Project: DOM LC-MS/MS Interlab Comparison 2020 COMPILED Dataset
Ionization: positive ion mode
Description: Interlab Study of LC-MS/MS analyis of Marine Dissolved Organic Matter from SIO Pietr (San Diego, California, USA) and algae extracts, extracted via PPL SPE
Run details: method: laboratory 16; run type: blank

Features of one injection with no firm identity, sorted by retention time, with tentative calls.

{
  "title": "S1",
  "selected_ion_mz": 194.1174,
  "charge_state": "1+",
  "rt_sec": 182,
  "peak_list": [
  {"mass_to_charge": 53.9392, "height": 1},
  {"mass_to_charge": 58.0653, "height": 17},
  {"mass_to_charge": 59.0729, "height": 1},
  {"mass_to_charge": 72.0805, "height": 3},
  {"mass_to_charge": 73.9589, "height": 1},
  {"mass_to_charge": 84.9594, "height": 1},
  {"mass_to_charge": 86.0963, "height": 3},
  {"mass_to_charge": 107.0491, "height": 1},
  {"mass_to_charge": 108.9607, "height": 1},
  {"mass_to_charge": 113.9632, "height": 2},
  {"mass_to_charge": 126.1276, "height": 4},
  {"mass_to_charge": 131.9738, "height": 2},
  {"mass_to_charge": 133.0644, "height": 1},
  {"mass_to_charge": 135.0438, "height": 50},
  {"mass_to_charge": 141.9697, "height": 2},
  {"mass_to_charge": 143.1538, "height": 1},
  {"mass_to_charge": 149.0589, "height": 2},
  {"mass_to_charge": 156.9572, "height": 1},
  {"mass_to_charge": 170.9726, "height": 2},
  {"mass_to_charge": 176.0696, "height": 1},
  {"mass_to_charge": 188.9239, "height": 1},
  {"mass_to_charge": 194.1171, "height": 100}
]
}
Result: Ion C11H16NO2+, likely [M]+ of C11H16NO2; structure open. Confidence 0.85.
Possible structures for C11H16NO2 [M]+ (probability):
- (4-carboxyphenyl)methyl-trimethylazanium, C[N+](C)(C)Cc1ccc(C(=O)O)cc1, p=51%
- (3-carboxyphenyl)methyl-trimethylazanium, C[N+](C)(C)Cc1cccc(C(=O)O)c1, p=6%
- none of these, p=43%
Fragment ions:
- m/z 194.1171 C11H16NO2+ precursor
- m/z 135.0438 C8H7O2+ (C3H9N lost)
- m/z 86.0963 C5H12N+ (C6H4O2 lost)
- m/z 72.0805 C4H10N+ (C7H6O2 lost)
- m/z 58.0653 C3H8N+ (C8H8O2 lost)

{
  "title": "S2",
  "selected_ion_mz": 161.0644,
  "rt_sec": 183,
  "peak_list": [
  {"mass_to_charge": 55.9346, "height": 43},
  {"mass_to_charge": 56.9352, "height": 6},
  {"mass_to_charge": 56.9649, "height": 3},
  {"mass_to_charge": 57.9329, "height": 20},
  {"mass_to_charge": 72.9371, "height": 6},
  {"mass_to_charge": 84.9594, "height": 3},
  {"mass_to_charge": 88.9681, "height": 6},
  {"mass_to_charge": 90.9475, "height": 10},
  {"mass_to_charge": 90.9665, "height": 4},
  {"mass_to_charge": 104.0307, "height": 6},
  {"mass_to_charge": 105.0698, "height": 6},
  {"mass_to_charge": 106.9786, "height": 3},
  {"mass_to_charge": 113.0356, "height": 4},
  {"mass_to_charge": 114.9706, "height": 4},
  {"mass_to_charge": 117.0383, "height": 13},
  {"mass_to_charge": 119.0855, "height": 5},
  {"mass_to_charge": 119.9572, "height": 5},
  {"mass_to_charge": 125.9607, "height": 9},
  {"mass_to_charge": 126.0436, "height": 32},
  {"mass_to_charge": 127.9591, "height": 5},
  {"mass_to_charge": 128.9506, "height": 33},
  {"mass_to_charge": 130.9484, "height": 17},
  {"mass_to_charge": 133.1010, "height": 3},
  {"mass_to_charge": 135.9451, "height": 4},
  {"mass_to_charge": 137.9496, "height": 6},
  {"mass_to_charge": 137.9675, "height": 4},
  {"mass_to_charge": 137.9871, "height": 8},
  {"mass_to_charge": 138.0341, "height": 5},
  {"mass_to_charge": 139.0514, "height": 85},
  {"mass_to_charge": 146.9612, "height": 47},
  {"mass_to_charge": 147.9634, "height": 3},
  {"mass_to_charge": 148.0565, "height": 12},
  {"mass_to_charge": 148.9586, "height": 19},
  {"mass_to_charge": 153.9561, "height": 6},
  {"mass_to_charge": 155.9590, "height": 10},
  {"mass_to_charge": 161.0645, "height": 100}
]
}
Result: Unassigned.

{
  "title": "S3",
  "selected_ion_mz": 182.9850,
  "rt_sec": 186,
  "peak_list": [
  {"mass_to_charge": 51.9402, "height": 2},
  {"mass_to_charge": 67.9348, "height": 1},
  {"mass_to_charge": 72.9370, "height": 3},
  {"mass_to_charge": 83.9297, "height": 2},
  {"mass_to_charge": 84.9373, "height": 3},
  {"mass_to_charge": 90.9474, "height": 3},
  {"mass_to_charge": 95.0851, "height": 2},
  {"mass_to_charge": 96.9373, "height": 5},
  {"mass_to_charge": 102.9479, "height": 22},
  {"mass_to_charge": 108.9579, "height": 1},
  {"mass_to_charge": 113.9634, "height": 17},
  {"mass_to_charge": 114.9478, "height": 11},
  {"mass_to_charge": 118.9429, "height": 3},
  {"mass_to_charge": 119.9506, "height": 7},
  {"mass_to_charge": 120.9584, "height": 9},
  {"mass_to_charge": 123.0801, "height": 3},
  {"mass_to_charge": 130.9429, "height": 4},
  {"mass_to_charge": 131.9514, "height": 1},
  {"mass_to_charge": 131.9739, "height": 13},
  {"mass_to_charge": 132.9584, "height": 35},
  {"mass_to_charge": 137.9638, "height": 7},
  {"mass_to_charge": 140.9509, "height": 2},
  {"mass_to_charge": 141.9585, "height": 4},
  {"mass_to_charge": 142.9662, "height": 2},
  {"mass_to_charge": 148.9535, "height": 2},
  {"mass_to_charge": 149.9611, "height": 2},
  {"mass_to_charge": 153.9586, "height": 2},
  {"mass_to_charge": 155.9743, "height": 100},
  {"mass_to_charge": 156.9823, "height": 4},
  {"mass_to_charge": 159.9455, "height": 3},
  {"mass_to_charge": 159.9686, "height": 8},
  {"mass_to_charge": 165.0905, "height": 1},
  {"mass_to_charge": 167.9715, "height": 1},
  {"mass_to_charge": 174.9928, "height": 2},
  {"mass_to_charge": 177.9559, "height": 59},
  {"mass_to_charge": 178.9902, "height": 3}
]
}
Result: Reads as inorganic or metal-containing ion. Confidence 0.80.

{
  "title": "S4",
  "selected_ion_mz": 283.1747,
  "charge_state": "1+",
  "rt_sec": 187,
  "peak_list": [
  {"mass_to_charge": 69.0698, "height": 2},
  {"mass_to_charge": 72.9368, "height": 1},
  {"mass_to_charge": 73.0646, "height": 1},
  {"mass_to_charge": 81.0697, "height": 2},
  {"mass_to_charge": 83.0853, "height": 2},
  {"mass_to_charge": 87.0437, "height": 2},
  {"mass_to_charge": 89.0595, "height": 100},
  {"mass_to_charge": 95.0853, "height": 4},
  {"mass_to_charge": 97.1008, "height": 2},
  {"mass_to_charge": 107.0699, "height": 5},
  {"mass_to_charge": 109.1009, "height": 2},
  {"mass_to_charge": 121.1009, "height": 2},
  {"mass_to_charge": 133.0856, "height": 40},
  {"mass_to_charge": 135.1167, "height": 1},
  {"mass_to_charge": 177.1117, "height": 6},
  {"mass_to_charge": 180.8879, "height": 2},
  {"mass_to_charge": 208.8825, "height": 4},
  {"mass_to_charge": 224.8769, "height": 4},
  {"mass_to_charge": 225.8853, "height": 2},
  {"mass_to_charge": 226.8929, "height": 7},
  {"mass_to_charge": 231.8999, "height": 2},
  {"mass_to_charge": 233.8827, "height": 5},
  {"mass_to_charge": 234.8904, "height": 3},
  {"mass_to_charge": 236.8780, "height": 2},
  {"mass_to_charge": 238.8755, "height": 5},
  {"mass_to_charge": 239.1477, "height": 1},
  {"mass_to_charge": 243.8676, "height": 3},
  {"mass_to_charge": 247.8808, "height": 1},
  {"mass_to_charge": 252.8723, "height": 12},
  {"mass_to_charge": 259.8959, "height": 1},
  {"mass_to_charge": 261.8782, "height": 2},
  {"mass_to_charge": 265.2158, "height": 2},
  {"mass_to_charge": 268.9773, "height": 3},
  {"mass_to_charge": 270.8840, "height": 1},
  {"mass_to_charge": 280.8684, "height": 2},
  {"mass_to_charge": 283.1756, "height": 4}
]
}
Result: Likely Hexaethylene glycol, OCCOCCOCCOCCOCCOCCO (C12H26O7, [M+H]+). Confidence 0.89.
Possible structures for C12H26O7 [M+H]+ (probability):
- Hexaethylene glycol, OCCOCCOCCOCCOCCOCCO, p=89%
- none of these, p=11%
Fragment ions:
- m/z 283.1756 C12H27O7+ precursor
- m/z 177.1117 C8H17O4+ (*CCOCCOCCOCCO)
- m/z 133.0856 C6H13O3+ (*CCOCCOCCO)
- m/z 107.0699 C4H11O3+ (*OCCOCCO)
- m/z 89.0595 C4H9O2+ (*CCOCCO)

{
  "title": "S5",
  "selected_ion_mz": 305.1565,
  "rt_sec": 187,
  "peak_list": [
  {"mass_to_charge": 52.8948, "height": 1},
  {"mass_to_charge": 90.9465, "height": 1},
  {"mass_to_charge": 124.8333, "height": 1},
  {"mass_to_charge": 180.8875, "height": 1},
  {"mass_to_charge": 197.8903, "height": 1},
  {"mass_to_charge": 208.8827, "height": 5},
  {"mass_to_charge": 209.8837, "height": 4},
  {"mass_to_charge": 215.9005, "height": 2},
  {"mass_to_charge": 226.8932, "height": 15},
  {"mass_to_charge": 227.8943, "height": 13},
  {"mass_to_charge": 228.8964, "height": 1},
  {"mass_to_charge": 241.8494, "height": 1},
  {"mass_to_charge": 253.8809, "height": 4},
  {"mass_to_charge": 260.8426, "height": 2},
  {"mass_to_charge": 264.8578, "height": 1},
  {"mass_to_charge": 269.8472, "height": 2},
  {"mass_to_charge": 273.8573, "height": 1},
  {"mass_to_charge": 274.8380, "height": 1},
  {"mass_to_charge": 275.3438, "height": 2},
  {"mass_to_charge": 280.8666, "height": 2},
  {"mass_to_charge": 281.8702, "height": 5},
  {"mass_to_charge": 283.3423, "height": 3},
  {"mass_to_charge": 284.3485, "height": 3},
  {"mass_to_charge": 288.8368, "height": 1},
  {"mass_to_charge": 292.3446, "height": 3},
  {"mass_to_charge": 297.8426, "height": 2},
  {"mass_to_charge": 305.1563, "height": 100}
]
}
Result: The ion is C12H26NaO7+. Another ion of the same compound would help confirm this.

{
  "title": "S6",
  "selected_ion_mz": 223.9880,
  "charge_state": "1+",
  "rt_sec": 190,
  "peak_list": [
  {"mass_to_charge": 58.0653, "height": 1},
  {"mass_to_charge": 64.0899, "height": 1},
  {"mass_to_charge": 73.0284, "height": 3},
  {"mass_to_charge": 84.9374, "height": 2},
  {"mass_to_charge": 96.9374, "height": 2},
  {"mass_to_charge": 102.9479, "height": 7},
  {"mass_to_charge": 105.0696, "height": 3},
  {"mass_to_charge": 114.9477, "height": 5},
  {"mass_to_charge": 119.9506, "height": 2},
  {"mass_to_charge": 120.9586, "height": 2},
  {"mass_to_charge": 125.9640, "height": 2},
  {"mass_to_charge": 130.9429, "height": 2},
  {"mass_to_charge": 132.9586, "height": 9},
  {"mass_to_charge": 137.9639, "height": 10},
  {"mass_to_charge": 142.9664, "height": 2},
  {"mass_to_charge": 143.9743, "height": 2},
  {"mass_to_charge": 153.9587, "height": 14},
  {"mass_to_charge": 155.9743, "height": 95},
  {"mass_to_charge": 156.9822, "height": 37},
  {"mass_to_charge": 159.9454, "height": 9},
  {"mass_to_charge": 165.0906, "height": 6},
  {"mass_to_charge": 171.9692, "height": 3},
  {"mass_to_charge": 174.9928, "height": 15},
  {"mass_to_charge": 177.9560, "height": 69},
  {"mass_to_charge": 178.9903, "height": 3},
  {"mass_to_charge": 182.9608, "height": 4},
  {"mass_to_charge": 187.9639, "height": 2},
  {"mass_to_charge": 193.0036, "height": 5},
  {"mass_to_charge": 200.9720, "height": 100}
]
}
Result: Reads as inorganic or metal-containing ion. Confidence 0.80.

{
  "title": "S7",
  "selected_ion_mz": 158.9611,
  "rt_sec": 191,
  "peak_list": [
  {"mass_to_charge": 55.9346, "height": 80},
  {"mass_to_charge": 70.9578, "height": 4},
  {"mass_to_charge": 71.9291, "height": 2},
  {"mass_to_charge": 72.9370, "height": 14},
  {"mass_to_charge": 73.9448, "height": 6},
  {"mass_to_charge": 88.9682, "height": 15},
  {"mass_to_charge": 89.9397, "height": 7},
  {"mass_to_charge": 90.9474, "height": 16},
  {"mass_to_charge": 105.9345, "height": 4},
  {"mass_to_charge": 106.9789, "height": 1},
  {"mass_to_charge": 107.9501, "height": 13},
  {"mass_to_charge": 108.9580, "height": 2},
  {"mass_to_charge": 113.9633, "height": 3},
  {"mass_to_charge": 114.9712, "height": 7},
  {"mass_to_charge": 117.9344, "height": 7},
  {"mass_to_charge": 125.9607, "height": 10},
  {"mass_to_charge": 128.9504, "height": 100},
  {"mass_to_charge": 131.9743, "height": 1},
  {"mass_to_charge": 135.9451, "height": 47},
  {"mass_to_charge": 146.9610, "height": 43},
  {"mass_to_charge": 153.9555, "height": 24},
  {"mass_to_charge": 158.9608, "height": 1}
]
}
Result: Reads as inorganic or metal-containing ion. Confidence 0.80.

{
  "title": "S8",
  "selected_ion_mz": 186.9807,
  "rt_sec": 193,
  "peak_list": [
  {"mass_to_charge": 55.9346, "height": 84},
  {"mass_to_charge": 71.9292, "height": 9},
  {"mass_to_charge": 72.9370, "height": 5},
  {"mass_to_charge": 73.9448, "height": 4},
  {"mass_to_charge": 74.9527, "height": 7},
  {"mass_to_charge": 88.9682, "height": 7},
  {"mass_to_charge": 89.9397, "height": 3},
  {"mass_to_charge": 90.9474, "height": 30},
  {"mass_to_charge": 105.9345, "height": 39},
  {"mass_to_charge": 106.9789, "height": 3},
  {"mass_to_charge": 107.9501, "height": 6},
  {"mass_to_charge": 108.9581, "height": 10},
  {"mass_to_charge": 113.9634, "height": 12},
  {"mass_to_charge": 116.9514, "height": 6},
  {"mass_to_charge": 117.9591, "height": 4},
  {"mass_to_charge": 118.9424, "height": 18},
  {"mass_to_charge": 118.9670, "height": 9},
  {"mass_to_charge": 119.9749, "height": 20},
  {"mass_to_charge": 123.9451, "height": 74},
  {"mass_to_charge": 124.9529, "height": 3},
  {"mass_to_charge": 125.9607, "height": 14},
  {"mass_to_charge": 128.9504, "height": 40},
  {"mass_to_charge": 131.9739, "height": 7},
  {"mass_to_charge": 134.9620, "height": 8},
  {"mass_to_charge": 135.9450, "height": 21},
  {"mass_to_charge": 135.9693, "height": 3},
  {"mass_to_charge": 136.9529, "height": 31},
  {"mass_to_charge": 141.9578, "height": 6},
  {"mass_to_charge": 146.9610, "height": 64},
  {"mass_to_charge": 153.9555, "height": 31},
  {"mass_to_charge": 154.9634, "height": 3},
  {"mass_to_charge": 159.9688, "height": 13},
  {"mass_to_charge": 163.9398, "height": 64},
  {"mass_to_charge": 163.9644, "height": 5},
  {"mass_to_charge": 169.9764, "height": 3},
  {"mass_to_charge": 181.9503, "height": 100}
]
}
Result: Reads as inorganic or metal-containing ion. Confidence 0.80.
